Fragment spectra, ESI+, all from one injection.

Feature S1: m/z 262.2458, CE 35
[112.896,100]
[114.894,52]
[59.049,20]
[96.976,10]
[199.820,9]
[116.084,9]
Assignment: Composition C15H33O3+; not identified further. The selected precursor is its M+1 isotope peak. The spectrum may be mixed. tR 0.9 min.

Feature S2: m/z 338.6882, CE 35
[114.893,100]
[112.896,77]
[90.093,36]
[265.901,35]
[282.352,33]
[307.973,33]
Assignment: Likely inorganic or metal-containing ion. Estimated probability 0.65. tR 0.9 min.

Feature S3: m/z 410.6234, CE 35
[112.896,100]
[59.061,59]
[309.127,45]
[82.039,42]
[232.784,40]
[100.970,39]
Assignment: Likely inorganic or metal-containing ion. A better scan would help confirm this. Estimated probability 0.78. tR 0.9 min.

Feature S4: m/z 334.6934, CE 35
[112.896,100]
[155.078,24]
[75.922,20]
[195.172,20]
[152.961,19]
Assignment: Likely inorganic or metal-containing ion. Estimated probability 0.65. tR 0.9 min.

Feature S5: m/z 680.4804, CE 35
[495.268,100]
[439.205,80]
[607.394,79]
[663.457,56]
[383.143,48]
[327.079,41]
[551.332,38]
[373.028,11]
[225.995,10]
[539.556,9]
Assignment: [M+NH4]+ of C42H63O4P, probably Tris(2,4-di-tert-butylphenyl)phosphate, CC(C)(C)c1ccc(OP(=O)(Oc2ccc(C(C)(C)C)cc2C(C)(C)C)Oc2ccc(C(C)(C)C)cc2C(C)(C)C)c(C(C)(C)C)c1. Class: Organic phosphoric acids and derivatives. Estimated probability 0.83. tR 0.9 min.
Possible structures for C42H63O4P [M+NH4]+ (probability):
  Tris(2,4-di-tert-butylphenyl)phosphate, CC(C)(C)c1ccc(OP(=O)(Oc2ccc(C(C)(C)C)cc2C(C)(C)C)Oc2ccc(C(C)(C)C)cc2C(C)(C)C)c(C(C)(C)C)c1 0.83
  other 0.17
Assigned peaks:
  m/z 327.079 C18H16O4P+
  m/z 383.143 C22H24O4P+
  m/z 439.205 C26H32O4P+
  m/z 495.268 C30H40O4P+
  m/z 551.332 C34H48O4P+
  m/z 607.394 C38H56O4P+
  m/z 663.457 C42H64O4P+

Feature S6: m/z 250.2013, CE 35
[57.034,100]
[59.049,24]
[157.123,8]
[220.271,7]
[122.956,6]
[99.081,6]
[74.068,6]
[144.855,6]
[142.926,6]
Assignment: C12H28NO4+; most likely C12H24O4 as [M+NH4]+. No structure assigned. Estimated probability 0.80. tR 0.9 min.
Possible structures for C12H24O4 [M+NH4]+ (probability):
  C=CCOCC(C)OCC(C)OCC(C)O 0.25
  2-[2-(2-prop-2-enoxypropoxy)propoxy]propan-1-ol, C=CCOC(C)COC(C)COC(C)CO 0.10
  other 0.65
Assigned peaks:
  m/z 57.034 C3H5O+
  m/z 59.049 C3H7O+
  m/z 99.081 C6H11O+
  m/z 157.123 C9H17O2+

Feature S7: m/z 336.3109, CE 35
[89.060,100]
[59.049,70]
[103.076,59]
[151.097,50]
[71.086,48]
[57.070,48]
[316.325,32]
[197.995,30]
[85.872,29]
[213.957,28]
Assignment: Likely Triethylene Glycol Monododecyl Ether, CCCCCCCCCCCCOCCOCCOCCO or a close isomer (C18H38O4, [M+NH4]+). Estimated probability 0.75. tR 0.9 min.
Possible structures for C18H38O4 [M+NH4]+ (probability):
  Triethylene Glycol Monododecyl Ether, CCCCCCCCCCCCOCCOCCOCCO 0.46
  other 0.54
Assigned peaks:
  m/z 57.070 C4H9+
  m/z 59.049 C3H7O+
  m/z 71.086 C5H11+
  m/z 103.076 C5H11O2+
  m/z 151.097 C6H15O4+

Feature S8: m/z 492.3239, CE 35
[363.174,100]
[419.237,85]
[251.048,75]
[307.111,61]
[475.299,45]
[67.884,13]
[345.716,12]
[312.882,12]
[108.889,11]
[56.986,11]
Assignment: [M+NH4]+ of C28H43O4P, probably bis(2,4-ditert-butylphenyl) hydrogen phosphate, CC(C)(C)c1ccc(OP(=O)(O)Oc2ccc(C(C)(C)C)cc2C(C)(C)C)c(C(C)(C)C)c1. Estimated probability 0.71. tR 1.0 min.
Possible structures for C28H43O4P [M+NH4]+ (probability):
  bis(2,4-ditert-butylphenyl) hydrogen phosphate, CC(C)(C)c1ccc(OP(=O)(O)Oc2ccc(C(C)(C)C)cc2C(C)(C)C)c(C(C)(C)C)c1 0.71
  other 0.29
Assigned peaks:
  m/z 251.048 C12H12O4P+
  m/z 307.111 C16H20O4P+
  m/z 363.174 C20H28O4P+
  m/z 419.237 C24H36O4P+
  m/z 475.299 C28H44O4P+

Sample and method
Source: Vibrio cholerae
Mass spectrometer: Thermo Fusion Orbitrap
Material: bacterial cells
Method: hilic pos
Strain: N16961 background
Run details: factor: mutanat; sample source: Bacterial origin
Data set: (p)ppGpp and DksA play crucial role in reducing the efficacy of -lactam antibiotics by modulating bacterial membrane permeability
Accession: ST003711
